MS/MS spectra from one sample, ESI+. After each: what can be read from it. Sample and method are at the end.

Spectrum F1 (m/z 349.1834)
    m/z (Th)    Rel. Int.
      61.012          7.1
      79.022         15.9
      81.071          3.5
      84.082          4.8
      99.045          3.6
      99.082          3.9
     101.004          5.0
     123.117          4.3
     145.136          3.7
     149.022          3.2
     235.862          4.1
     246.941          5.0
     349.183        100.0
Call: By mass alone: 123.117 C9H15+, 99.082 C6H11O+, 99.045 C5H7O2+, 81.071 C6H9+. RT 51 s.

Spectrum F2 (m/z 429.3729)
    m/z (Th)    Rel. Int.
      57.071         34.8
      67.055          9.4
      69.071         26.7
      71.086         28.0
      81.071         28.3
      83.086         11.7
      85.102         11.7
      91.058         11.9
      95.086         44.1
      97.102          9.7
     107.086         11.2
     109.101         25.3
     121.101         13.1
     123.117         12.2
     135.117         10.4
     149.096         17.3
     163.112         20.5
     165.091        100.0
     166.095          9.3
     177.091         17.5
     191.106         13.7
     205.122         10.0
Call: Fragments: 109.101 C8H13+, 95.086 C7H11+, 81.071 C6H9+, 71.086 C5H11+, 69.071 C5H9+, 57.071 C4H9+. Ion formula probably C29H49O2+. Estimated probability 0.60. RT 26 s.
Candidates, with the chance of each: 20% Cc1c(C)c2c(c(C)c1O)C=CC(C)(CCCC(C)CCCC(C)CCCC(C)C)O2 as [M+H]+; 6% Tocopherylquinone, CC1=C(C)C(=O)C(CCC(C)(O)CCCC(C)CCCC(C)CCCC(C)C)=C(C)C1=O as [M+H-H2O]+; 4% Cc1c(C)c2c(c(C)c1O)CCC(C)(CCCC(C)CCCC(C)CCCC(C)(C)O)O2 as [M+H-H2O]+; 70% none of these

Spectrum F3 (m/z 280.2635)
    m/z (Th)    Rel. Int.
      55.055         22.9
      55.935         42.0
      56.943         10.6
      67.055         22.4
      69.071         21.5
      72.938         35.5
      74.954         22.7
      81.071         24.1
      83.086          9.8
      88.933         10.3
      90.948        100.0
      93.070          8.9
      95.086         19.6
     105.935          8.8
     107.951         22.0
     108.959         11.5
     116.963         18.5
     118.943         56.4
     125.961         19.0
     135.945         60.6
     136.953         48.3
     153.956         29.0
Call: By mass alone: 95.086 C7H11+, 93.070 C7H9+, 83.086 C6H11+, 81.071 C6H9+, 69.071 C5H9+. RT 65 s.

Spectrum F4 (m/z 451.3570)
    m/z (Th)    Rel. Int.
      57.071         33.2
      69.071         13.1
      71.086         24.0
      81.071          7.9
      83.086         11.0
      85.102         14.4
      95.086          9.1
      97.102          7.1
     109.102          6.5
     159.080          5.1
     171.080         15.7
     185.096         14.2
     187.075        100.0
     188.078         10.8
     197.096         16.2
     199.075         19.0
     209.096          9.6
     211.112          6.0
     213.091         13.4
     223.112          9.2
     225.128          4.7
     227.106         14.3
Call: By mass alone: 95.086 C7H11+, 85.102 C6H13+, 83.086 C6H11+, 71.086 C5H11+, 69.071 C5H9+. RT 32 s.

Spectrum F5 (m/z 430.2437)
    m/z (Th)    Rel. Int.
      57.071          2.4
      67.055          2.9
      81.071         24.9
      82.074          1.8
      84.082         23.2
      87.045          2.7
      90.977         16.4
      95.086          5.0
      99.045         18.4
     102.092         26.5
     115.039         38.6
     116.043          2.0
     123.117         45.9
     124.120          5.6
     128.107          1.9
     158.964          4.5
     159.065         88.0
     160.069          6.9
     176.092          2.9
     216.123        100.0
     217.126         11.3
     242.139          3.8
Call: Fragments: 123.117 C9H15+, 115.039 C5H7O3+. The ion is C21H36NO8+. RT 41 s.

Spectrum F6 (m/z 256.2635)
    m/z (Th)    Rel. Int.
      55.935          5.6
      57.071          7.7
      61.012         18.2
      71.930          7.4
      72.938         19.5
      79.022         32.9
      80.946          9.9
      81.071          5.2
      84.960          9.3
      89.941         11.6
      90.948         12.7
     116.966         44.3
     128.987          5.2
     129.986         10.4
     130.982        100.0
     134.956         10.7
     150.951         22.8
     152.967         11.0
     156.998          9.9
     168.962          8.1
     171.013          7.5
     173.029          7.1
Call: Ion formula probably C16H34NO+. The call may need more than this one scan. Some main peaks are unassigned, so the spectrum may be mixed. RT 68 s.

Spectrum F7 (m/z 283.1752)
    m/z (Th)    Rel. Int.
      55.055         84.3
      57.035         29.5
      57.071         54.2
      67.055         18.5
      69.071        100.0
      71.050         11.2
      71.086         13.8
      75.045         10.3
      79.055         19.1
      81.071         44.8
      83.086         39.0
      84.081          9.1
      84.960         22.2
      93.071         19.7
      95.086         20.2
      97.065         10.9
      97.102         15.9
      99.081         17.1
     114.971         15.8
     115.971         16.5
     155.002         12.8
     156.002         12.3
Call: By mass alone: 93.071 C7H9+, 83.086 C6H11+, 81.071 C6H9+, 79.055 C6H7+, 69.071 C5H9+. RT 64 s.

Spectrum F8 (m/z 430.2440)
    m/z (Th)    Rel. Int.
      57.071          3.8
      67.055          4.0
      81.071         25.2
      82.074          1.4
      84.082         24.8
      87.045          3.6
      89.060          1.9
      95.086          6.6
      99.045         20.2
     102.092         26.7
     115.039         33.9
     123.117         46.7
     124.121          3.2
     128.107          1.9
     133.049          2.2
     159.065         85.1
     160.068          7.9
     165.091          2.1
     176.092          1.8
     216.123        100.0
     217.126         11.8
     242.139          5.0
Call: Fragments: 123.117 C9H15+, 115.039 C5H7O3+, 102.092 C5H12NO+, 81.071 C6H9+. The ion is C21H36NO8+. RT 50 s.

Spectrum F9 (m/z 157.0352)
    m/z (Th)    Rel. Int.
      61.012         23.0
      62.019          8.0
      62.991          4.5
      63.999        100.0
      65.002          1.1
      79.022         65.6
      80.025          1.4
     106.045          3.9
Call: Peaks explained: 79.022 C2H7OS+, 62.991 CH3OS+, 61.012 C2H5S+. Ion formula probably C4H13O2S2+. Estimated probability 0.68. RT 44 s.

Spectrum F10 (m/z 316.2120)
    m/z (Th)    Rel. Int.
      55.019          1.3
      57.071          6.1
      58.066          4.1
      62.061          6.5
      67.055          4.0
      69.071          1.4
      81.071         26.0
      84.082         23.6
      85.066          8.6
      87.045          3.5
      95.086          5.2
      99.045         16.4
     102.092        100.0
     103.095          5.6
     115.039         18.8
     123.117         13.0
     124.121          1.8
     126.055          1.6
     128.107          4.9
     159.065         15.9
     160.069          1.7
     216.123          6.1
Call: Fragment formulas: 123.117 C9H15+, 115.039 C5H7O3+, 102.092 C5H12NO+, 99.045 C5H7O2+, 84.082 C5H10N+, 81.071 C6H9+. [M+H]+ of C16H29NO5; best candidate, uncertain: COC(=O)CCC(=O)OCCN1C(C)(C)CC(O)CC1(C)C. Estimated probability 0.53. RT 39 s.
Candidates for C16H29NO5 [M+H]+, with the chance of each: 53% COC(=O)CCC(=O)OCCN1C(C)(C)CC(O)CC1(C)C; 4% CC1(C)CC(O)CC(C)(C)N1CCOC(=O)CCCC(=O)O (in silico); 43% none of these

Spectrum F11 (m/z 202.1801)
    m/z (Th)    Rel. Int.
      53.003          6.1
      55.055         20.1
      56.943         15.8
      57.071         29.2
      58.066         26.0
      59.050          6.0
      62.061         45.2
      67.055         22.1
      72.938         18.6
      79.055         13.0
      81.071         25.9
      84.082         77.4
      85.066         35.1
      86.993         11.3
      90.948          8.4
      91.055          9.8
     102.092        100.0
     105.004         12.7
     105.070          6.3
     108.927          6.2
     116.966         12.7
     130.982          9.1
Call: Main product ions: 102.092 C5H12NO+, 85.066 C5H9O+, 84.082 C5H10N+, 62.061 C2H8NO+, 58.066 C3H8N+, 57.071 C4H9+. [M+H]+ of C11H23NO2; best candidate, uncertain: 4-Hydroxy-1-(2-hydroxyethyl)-2,2,6,6-tetramethylpiperidine, CC1(C)CC(O)CC(C)(C)N1CCO. Estimated probability 0.52. RT 51 s.
Candidates for C11H23NO2 [M+H]+, with the chance of each: 52% 4-Hydroxy-1-(2-hydroxyethyl)-2,2,6,6-tetramethylpiperidine, CC1(C)CC(O)CC(C)(C)N1CCO; 14% 1-(1-hydroxyethyl)-2,2,6,6-tetramethylpiperidin-4-ol, CC(O)N1C(C)(C)CC(O)CC1(C)C; 6% 1-hydroxy-2,2,6-trimethyl-6-propylpiperidin-4-ol, CCCC1(C)CC(O)CC(C)(C)N1O; 3% 1-(methoxymethyl)-2,2,6,6-tetramethylpiperidin-4-ol, COCN1C(C)(C)CC(O)CC1(C)C; 25% none of these

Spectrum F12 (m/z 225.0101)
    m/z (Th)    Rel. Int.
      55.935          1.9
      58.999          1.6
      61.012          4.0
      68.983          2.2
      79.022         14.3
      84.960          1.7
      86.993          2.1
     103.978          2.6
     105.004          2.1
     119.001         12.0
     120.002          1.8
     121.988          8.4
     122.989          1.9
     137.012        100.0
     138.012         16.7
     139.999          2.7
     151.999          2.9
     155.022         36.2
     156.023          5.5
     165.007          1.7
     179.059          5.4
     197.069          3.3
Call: Fragment formulas: 155.022 C4H8KN2O2+, 137.012 C4H6KN2O+, 119.001 C4H4KN2+, 79.022 C2H7OS+. Ion formula probably C7H10KN2O2S+. Estimated probability 0.87. RT 50 s.

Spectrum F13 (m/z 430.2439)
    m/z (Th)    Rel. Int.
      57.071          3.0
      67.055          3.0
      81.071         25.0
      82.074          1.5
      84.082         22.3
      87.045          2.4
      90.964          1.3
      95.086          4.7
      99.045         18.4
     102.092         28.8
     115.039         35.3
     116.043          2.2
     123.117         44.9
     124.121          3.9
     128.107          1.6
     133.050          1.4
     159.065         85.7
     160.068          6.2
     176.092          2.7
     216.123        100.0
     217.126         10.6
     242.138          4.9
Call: Main product ions: 123.117 C9H15+, 115.039 C5H7O3+. The ion is C21H36NO8+. RT 60 s.

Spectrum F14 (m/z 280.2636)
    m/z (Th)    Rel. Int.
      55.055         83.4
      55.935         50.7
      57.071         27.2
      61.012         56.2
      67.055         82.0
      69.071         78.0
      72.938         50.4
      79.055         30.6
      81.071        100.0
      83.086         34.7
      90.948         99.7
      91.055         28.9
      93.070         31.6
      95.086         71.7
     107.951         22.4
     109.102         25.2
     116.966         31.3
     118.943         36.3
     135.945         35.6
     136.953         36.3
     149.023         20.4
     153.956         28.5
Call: Fragments: 81.071 C6H9+, 67.055 C5H7+, 55.055 C4H7+. Ion formula probably C18H34NO+. Estimated probability 0.86. RT 53 s.

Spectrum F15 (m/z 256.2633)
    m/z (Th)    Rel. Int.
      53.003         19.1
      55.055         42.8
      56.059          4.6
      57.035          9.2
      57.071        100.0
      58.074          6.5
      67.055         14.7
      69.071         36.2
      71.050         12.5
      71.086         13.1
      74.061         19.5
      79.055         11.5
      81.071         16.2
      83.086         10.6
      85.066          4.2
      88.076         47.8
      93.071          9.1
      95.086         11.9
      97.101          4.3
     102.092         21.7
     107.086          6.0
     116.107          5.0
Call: Peaks explained: 102.092 C5H12NO+, 88.076 C4H10NO+, 74.061 C3H8NO+, 69.071 C5H9+, 57.071 C4H9+, 55.055 C4H7+. [M+H]+ of C16H33NO; a weak lead is Palmitamide, CCCCCCCCCCCCCCCC(N)=O or something close to it. Estimated probability 0.68. RT 30 s.
Candidates for C16H33NO [M+H]+, with the chance of each: 28% Palmitamide, CCCCCCCCCCCCCCCC(N)=O; 72% none of these

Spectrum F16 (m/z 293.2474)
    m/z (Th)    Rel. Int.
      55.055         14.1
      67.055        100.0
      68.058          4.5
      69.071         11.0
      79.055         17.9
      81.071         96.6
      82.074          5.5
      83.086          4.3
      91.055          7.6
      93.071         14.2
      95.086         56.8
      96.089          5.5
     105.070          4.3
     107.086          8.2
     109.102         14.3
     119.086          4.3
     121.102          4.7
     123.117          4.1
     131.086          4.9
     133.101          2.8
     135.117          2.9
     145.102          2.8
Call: Fragment formulas: 109.102 C8H13+, 95.086 C7H11+, 93.071 C7H9+, 81.071 C6H9+, 79.055 C6H7+, 67.055 C5H7+. Tentatively the lipid FA 18:3 methyl ester (C19H32O2, [M+H]+). Estimated probability 0.82. RT 29 s.

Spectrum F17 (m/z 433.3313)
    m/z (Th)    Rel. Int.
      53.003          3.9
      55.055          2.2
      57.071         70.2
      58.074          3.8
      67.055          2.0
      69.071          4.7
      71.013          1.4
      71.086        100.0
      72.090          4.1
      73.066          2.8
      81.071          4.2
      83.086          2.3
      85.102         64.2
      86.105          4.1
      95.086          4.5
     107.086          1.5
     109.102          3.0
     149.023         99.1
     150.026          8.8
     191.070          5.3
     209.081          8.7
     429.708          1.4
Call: Main product ions: 149.023 C8H5O3+, 71.086 C5H11+. Ion C27H45O4+, likely [M+H]+ of C27H44O4; structure open. Estimated probability 0.90. RT 25 s.
Candidates for C27H44O4 [M+H]+, with the chance of each: 14% CC(C)CCCCCCCOC(=O)c1ccccc1C(=O)OCCCCCCC(C)C; 9% 2-O-decyl 1-O-nonyl benzene-1,2-dicarboxylate, CCCCCCCCCCOC(=O)c1ccccc1C(=O)OCCCCCCCCC; 77% none of these

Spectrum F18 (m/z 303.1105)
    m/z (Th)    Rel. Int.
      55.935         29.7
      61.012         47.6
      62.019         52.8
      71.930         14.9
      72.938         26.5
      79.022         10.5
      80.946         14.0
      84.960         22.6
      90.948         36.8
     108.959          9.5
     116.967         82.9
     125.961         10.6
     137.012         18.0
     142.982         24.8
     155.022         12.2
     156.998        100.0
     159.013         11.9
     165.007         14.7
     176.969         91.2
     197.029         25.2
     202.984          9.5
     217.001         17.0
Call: Unknown. RT 69 s.

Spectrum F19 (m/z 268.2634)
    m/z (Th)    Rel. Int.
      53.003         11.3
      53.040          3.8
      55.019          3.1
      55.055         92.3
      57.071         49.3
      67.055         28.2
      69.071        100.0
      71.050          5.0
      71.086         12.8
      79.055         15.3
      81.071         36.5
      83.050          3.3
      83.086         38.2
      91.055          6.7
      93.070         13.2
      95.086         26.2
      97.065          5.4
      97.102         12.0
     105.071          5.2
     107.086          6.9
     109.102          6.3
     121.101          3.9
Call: Ion formula probably C17H34NO+. The call may need more than this one scan. Estimated probability 0.66. RT 28 s.

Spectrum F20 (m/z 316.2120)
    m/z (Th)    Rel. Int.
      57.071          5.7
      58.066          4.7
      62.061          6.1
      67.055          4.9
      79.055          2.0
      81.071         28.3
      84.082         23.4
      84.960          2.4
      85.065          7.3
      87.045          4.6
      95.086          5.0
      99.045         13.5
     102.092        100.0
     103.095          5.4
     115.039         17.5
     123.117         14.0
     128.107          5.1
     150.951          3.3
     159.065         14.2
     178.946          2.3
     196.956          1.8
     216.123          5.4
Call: [M+H]+ of C16H29NO5; best candidate, uncertain: COC(=O)CCC(=O)OCCN1C(C)(C)CC(O)CC1(C)C. Estimated probability 0.52. RT 58 s.
Candidates for C16H29NO5 [M+H]+, with the chance of each: 52% COC(=O)CCC(=O)OCCN1C(C)(C)CC(O)CC1(C)C; 4% CC1(C)CC(O)CC(C)(C)N1CCOC(=O)CCCC(=O)O (in silico); 44% none of these

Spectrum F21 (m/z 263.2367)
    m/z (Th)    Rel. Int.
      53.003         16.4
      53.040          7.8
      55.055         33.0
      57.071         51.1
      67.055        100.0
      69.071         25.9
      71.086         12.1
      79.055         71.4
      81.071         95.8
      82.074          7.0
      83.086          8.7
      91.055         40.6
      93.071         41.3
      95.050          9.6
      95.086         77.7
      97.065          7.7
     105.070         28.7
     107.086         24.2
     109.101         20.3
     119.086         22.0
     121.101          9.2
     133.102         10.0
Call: Fragments: 95.086 C7H11+, 81.071 C6H9+, 79.055 C6H7+, 67.055 C5H7+. Ion C18H31O+, likely [M+H]+ of C18H30O; structure open. Estimated probability 0.83. RT 24 s.

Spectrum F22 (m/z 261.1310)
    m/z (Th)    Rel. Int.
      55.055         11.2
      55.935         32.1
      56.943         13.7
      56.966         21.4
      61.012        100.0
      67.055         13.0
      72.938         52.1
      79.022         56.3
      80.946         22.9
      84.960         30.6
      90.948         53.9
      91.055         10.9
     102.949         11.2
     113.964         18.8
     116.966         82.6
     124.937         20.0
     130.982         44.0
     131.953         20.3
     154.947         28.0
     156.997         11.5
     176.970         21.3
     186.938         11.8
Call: Ion formula probably C10H22NaO6+. Another ion of the same compound would help confirm this. Some main peaks are unassigned, so the spectrum may be mixed. RT 54 s.

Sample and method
Organism: Desmonostoc muscorum
Instrument: Q Exactive Focus
Study design: Solid-phase extraction fractions of increasing polarity (n-hexane, ethyl acetate, methanol) from the cyanobacterium Desmonostoc muscorum LEGE 12446 were analysed by LC-MS/MS for natural products.
Preparation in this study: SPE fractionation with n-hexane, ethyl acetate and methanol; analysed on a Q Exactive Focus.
Method: Q Exactive Focus
Material: cyanobacterial biomass extract
Strain: LEGE 12446
Title: Desmonostoc muscorum LEGE 12446
